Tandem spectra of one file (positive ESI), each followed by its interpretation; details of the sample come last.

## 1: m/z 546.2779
big peaks, 25-100%: 184.0736, 207.9983 [C3H8NNaO6P+], 339.2892
mid-size peaks, 5-25%: 95.0884, 104.1085, 120.9664, 124.9983, 194.9982, 205.1998, 319.1881 [C17H28NaO4+], 340.2949, 363.2875 [C21H40NaO3+ (loss of C3H6NO6P)], 455.1905, 473.1978, 487.2788, 507.2485, 510.4300
small peaks, 0-5%: 376.2852
Assignment: C24H46NNaO9P+; most likely C24H46NO9P as [M+Na]+. No structure assigned. Confidence 0.93. Retention time: 391 s.

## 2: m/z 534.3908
big peaks, 25-100%: 104.1074 [C5H14NO+], 184.0739 [C5H15NO4P+], 534.3902 [C28H57NO6P+ precursor]
mid-size peaks, 5-25%: 86.0977 [C5H12N+], 105.1115, 125.0005 [C2H6O4P+], 185.0764, 532.3698
small peaks, 0-5%: 166.0636, 240.1005
Assignment: C28H57NO6P+; most likely C28H56NO6P as [M+H]+. No structure assigned. Confidence 0.95. Retention time: 432 s.

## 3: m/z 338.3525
big peaks, 25-100%: 294.3152 [C20H40N+ (loss of CH4N2)]
mid-size peaks, 5-25%: 268.2998 [C18H38N+ (loss of C3H6N2)], 295.3197, 321.3310, 338.3522 [C21H44N3+ precursor]
small peaks, 0-5%: 256.0031
Assignment: C21H44N3+; most likely C21H43N3 as [M+H]+. No structure assigned. Confidence 0.75. Retention time: 436 s.
Candidates for C21H43N3 [M+H]+, with the chance of each: CCCCCCCCC=CCCCCCCCCNC(C)C(=N)N (in silico) (0.14) | not listed (0.86)

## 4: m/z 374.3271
big peaks, 25-100%: 255.2315 [C16H31O2+ (loss of C5H13NO2)]
mid-size peaks, 5-25%: 256.2374, 268.2646 [C17H34NO+ (loss of C4H10O3)], 269.2645, 282.2802 [C18H36NO+ (loss of C3H8O3)], 283.2834, 374.3241 [C21H44NO4+ precursor]
Assignment: [M]+ of C21H44NO4; a weak lead is bis(2-hydroxyethyl)-methyl-(2-tetradecanoyloxyethyl)azanium, CCCCCCCCCCCCCC(=O)OCC[N+](C)(CCO)CCO or something close to it. Confidence 0.59. Retention time: 371 s.
Candidates for C21H44NO4 [M]+, with the chance of each: bis(2-hydroxyethyl)-methyl-(2-tetradecanoyloxyethyl)azanium, CCCCCCCCCCCCCC(=O)OCC[N+](C)(CCO)CCO (0.59) | not listed (0.41)

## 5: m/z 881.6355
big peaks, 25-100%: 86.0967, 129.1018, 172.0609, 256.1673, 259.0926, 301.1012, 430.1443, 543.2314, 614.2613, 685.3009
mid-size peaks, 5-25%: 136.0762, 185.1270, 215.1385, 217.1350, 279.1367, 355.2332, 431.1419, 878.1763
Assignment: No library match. No formula scored well. Fragments with one fitting formula: 136.0762 C8H10NO+, 86.0967 C5H12N+. Retention time: 267 s.

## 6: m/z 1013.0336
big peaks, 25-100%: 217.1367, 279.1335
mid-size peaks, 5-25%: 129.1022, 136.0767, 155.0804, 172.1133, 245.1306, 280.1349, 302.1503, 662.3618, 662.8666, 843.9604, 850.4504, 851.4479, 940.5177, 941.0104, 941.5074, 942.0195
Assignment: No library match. No formula scored well. Fragments with one fitting formula: 172.1133 C12H14N+, 136.0767 C8H10NO+. Retention time: 268 s.

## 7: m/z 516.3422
big peaks, 25-100%: 176.9934 [C3H7NaO5P+], 473.2998 [C23H47NaO6P+ (loss of C2H5N)], 474.3051, 475.3163 [C23H49NaO6P+ (loss of C2H3N)]
mid-size peaks, 5-25%: 120.9654, 195.0035 [C3H9NaO6P+], 377.2960, 395.3480, 455.2843, 457.3016, 476.3210, 513.3539, 516.3499 [C25H52NNaO6P+ precursor]
small peaks, 0-5%: 145.9941, 177.1127, 333.1985, 378.2951, 393.3320
Assignment: Tentatively the lipid LPE O-20:1 (C25H52NO6P, [M+Na]+). Confidence 0.68. Retention time: 479 s.

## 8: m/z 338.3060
big peaks, 25-100%: 278.2851 [C19H36N+ (loss of C2H4O2)]
mid-size peaks, 5-25%: 82.0665, 266.2851 [C18H36N+ (loss of C3H4O2)], 279.2860, 296.2949 [C19H38NO+ (loss of C2H2O)]
small peaks, 0-5%: 79.0546, 109.1008, 294.3148 [C20H40N+ (loss of CO2)], 320.3318
Assignment: Likely the lipid Cer 21:1;O2 (C21H41NO3, [M+H-H2O]+). Confidence 0.80. Retention time: 448 s.

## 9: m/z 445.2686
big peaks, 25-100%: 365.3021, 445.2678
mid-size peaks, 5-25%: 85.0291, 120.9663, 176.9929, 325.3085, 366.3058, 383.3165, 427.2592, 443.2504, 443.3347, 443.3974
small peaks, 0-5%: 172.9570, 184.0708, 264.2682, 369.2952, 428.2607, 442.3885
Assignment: Tentatively the lipid LPA O-18:1 (C21H43O6P, [M+Na]+). Retention time: 447 s.

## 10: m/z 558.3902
big peaks, 25-100%: 499.3159 [C25H49NaO6P+ (loss of C3H9N)], 500.3195
mid-size peaks, 5-25%: 104.1075 [C5H14NO+], 146.9812 [C2H5NaO4P+], 501.3227, 558.3901 [C28H58NNaO6P+ precursor]
small peaks, 0-5%: 86.0974 [C5H12N+], 455.2908
Assignment: C28H58NNaO6P+; most likely C28H58NO6P as [M+Na]+. No structure assigned. Confidence 0.91. Retention time: 461 s.

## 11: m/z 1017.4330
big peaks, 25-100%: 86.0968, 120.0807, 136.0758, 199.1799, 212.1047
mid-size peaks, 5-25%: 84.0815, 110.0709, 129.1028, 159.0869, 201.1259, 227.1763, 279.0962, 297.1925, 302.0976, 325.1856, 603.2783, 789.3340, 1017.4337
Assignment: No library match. No formula scored well. Fragments with one fitting formula: 129.1028 C6H13N2O+, 120.0807 C8H10N+, 110.0709 C5H8N3+, 86.0968 C5H12N+, 84.0815 C5H10N+. Retention time: 303 s.

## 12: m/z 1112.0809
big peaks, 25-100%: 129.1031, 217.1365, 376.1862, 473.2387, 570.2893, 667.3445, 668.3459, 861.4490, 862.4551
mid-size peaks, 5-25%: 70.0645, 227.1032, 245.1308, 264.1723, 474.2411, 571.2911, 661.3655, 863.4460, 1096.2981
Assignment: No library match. No formula scored well. Fragments with one fitting formula: 129.1031 C6H13N2O+, 70.0645 C4H8N+. Retention time: 264 s.

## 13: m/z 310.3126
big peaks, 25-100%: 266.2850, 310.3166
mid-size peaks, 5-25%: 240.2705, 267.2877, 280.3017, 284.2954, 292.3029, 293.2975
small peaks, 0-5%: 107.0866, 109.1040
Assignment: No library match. No formula scored well. Mass differences fit H2O to 292.3029, CH2O to 280.3017. Retention time: 402 s.

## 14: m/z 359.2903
big peaks, 25-100%: 70.0660 [C4H8N+], 115.0869 [C5H11N2O+], 116.0704 [C5H10NO2+]
mid-size peaks, 5-25%: 97.0760 [C5H9N2+], 110.0699, 113.0737, 119.0878, 133.0988, 158.0820 [C7H12NO3+], 324.2536 [C19H34NO3+ (loss of H2O + NH3)]
Assignment: [M+H]+ of C19H38N2O4; a weak lead is 3-hydroxytetradecanoyl ornithine, CCCCCCCCCCCC(O)CC(=O)NC(CCCN)C(=O)O or something close to it. Confidence 0.54. Retention time: 314 s.
Candidates for C19H38N2O4 [M+H]+, with the chance of each: 3-hydroxytetradecanoyl ornithine, CCCCCCCCCCCC(O)CC(=O)NC(CCCN)C(=O)O (0.54) | not listed (0.46)

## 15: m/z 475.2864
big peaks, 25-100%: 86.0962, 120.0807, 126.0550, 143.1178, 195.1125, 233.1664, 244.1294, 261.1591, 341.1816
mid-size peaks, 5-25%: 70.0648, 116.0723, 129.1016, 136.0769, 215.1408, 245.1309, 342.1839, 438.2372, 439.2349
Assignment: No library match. No formula scored well. Fragments with one fitting formula: 136.0769 C8H10NO+, 120.0807 C8H10N+, 86.0962 C5H12N+, 70.0648 C4H8N+. Retention time: 222 s.

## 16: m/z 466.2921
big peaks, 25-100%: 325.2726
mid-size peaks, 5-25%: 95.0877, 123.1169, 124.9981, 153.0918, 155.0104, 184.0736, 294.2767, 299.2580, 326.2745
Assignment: Composition C22H45NO7P+; not identified further. This scan alone may not settle the call. Retention time: 386 s.

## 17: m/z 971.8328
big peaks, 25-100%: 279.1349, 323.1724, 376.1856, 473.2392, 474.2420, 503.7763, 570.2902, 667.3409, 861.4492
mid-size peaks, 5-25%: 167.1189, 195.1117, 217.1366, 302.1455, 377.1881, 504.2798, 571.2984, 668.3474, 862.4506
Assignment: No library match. No formula scored well. Fragments with one fitting formula: 167.1189 C9H15N2O+. Retention time: 261 s.

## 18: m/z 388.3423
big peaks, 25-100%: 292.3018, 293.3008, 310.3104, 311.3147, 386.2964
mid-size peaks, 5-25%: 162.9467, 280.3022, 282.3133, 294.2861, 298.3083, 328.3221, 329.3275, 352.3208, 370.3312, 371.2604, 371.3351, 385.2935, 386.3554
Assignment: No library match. No formula scored well. Mass differences fit 2 H2O to 352.3208, C2H4O2 to 328.3221. Retention time: 444 s.

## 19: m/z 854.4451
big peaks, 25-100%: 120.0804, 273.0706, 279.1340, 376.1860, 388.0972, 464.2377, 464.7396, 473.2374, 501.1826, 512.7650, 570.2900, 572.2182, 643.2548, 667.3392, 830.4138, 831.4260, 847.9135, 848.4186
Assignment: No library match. No formula scored well. Fragments with one fitting formula: 120.0804 C8H10N+. Retention time: 251 s.

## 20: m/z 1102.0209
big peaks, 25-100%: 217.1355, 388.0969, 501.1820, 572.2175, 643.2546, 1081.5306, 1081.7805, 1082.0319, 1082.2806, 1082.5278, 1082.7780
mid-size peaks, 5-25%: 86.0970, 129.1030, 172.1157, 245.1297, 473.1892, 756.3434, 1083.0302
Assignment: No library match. No formula scored well. Fragments with one fitting formula: 129.1030 C6H13N2O+, 86.0970 C5H12N+. Retention time: 254 s.

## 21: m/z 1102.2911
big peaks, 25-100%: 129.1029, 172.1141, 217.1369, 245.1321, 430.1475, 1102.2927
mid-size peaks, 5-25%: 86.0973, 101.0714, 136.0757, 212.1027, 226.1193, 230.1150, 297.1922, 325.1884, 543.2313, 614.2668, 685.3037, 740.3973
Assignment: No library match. No formula scored well. Fragments with one fitting formula: 129.1029 C6H13N2O+, 101.0714 C4H9N2O+, 86.0973 C5H12N+. Retention time: 266 s.

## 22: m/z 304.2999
big peaks, 25-100%: 91.0544 [C7H7+], 136.9316, 212.2375 [C14H30N+ (loss of C7H8)], 304.2992 [C21H38N+ precursor]
mid-size peaks, 5-25%: 95.0863 [C7H11+], 154.9409, 192.9613, 210.9682, 213.2393, 228.9771, 254.2827, 284.2945, 285.2940, 302.3032
small peaks, 0-5%: 92.0588, 172.9515, 255.2818
Assignment: Likely Benzododecinium, CCCCCCCCCCCC[N+](C)(C)Cc1ccccc1 or a close isomer (C21H38N, [M]+). Class: Benzene and substituted derivatives. This scan alone may not settle the call. Confidence 0.90. Retention time: 381 s.
Candidates for C21H38N [M]+, with the chance of each: Benzododecinium, CCCCCCCCCCCC[N+](C)(C)Cc1ccccc1 (0.90) | not listed (0.10)

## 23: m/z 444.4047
big peaks, 25-100%: 311.2947 [C20H39O2+ (loss of C6H15NO2)]
mid-size peaks, 5-25%: 312.2981, 338.3432 [C22H44NO+ (loss of C4H10O3)], 444.4013 [C26H54NO4+ precursor]
Assignment: Best ion formula, uncertain: C26H54NO4+. Confidence 0.68. Retention time: 458 s.
Candidates for C26H54NO4 [M]+, with the chance of each: CCCCCCCCCCCCCCCCCC(=O)OCC[N+](C)(C)CCOCCO (in silico) (0.11) | not listed (0.89)

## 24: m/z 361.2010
big peaks, 25-100%: 163.1115 [C11H15O+ (loss of C10H14O4)], 361.1995 [C21H29O5+ precursor]
mid-size peaks, 5-25%: 93.0702 [C7H9+], 97.0652 [C6H9O+], 105.0699 [C8H9+], 121.0692, 135.1155, 137.0949, 145.1034, 159.0796, 164.1154, 171.0805 [C12H11O+ (loss of C9H18O4)], 173.0974 [C12H13O+ (loss of C9H16O4)], 239.1458, 267.1815, 299.1588, 301.1780, 343.1933 [C21H27O4+ (loss of H2O)]
Assignment: Tentatively Cortisone, CC12CCC(=O)C=C1CCC1C2C(=O)CC2(C)C1CCC2(O)C(=O)CO (C21H28O5, [M+H]+). Class: Steroids and steroid derivatives. Confidence 0.58. Retention time: 260 s.
Candidates for C21H28O5 [M+H]+, with the chance of each: Cortisone, CC12CCC(=O)C=C1CCC1C2C(=O)CC2(C)C1CCC2(O)C(=O)CO (0.58) | CC(=O)C1(O)CCC2(O)C3CCC4=CC(=O)CCC4(C)C3C(=O)CC12C (0.06) | CC12CCC(=O)CC1=CCC1C2C(=O)CC2(C)C1CCC2(O)C(=O)CO (0.04) | not listed (0.32)

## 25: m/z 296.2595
big peaks, 25-100%: 236.2373 [C16H30N+ (loss of C2H4O2)], 252.2683 [C17H34N+ (loss of CO2)], 270.2783
mid-size peaks, 5-25%: 82.0648 [C5H8N+], 95.0855 [C7H11+], 97.1031, 224.2390 [C15H30N+ (loss of C3H4O2)], 226.2514, 237.2385, 240.2689 [C16H34N+ (loss of C2O2)], 254.2827, 279.2772, 282.2807
small peaks, 0-5%: 77.0038, 96.0811 [C6H10N+], 264.2722
Assignment: Best ion formula, uncertain: C18H34NO2+. Confidence 0.76. Retention time: 384 s.

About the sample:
Organism: Homo sapiens
Mass spectrometer: maXis
Sample: time: time point 1; treatment: before tooth brushing; material: saliva; extract: methanol
Study: SEED - Saliva Metabolomics
Repository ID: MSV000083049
